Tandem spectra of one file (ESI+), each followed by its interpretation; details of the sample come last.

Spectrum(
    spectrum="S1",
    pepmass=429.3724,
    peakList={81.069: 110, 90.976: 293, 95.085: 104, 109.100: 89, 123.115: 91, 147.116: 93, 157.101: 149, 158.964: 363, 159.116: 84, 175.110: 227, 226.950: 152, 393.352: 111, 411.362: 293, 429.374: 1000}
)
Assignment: By mass alone: 159.116 C12H15+, 157.101 C12H13+, 147.116 C11H15+, 95.085 C7H11+, 81.069 C6H9+. RT = 9.4 min

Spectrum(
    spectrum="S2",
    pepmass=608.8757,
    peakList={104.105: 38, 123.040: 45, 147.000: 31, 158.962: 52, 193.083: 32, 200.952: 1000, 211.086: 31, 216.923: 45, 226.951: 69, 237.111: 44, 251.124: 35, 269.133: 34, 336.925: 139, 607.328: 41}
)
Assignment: Likely inorganic or metal-containing ion. RT = 9.5 min

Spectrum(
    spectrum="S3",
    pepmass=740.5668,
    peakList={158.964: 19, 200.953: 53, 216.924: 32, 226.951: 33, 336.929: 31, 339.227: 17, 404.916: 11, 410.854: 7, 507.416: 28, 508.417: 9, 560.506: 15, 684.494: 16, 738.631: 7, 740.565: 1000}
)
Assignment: Ion formula probably C40H79NNaO9+. This scan alone may not settle the call. RT = 9.5 min

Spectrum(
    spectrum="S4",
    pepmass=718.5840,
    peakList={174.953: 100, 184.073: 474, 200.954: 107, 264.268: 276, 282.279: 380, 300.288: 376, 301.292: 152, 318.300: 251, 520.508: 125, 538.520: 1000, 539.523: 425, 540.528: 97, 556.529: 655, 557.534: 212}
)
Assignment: Mass differences fit C6H10O5 to 556.529, C6H12O6 to 538.520. RT = 9.5 min

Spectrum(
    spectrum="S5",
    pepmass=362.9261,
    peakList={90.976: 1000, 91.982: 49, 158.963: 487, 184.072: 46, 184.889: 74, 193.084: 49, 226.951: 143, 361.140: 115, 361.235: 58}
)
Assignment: Likely inorganic or metal-containing ion. RT = 9.5 min

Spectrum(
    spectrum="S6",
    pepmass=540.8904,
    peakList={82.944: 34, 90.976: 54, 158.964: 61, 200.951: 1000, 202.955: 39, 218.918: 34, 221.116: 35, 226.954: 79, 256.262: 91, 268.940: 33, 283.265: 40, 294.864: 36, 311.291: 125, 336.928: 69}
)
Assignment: Likely inorganic or metal-containing ion. RT = 9.6 min

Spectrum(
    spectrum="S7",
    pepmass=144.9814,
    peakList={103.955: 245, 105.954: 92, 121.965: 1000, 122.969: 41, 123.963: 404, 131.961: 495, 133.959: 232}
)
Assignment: Likely inorganic or metal-containing ion. RT = 9.6 min

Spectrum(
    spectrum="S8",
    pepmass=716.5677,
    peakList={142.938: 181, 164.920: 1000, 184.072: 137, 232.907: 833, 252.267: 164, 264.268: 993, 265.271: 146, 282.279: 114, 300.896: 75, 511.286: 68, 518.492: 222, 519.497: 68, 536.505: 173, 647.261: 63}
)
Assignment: Ion formula probably C40H78NO9+. Much of the strong signal is not assigned to this ion. RT = 9.7 min

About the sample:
Organism: Mus musculus
Mass spectrometer: maXis
Preparation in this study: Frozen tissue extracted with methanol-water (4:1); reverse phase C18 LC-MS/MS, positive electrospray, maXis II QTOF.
Medium: normal chow
Extract: methanol-water (4:1)
Treatment: gavage of labeled Tyr-CA
Sex: female
Material: small intestine
Method: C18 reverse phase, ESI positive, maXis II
Latitude and longitude as deposited: 32.88 N, 117.23 W
Dataset: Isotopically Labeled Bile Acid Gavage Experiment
